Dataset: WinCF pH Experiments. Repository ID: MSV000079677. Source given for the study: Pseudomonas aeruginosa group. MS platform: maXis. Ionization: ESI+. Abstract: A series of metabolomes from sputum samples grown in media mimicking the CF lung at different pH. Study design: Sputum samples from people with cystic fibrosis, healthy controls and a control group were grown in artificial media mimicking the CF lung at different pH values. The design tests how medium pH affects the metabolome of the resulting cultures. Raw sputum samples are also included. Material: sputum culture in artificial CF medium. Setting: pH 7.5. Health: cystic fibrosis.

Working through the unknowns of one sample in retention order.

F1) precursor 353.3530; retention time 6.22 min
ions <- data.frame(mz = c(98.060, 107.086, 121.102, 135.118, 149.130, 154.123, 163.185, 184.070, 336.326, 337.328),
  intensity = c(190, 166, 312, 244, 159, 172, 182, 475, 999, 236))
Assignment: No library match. Formula: undetermined. Losses from the precursor: NH3 to 336.326. By mass alone: 154.123 C9H16NO+, 121.102 C9H13+, 107.086 C8H11+.

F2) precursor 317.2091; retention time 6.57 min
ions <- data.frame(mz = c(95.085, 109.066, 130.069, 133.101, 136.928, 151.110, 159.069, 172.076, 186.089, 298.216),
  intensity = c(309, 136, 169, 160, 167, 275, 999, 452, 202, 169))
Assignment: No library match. Formula: undetermined. By mass alone: 133.101 C10H13+, 95.085 C7H11+.

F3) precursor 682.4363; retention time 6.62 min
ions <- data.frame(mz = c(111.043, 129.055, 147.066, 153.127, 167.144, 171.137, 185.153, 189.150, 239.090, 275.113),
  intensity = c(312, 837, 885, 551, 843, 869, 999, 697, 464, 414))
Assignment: Assigned ions: 239.090 C12H15O5+, 185.153 C11H21O2+, 171.137 C10H19O2+, 153.127 C10H17O+, 147.066 C6H11O4+, 129.055 C6H9O3+. Ion formula probably C33H64NO13+. Confidence 0.59.
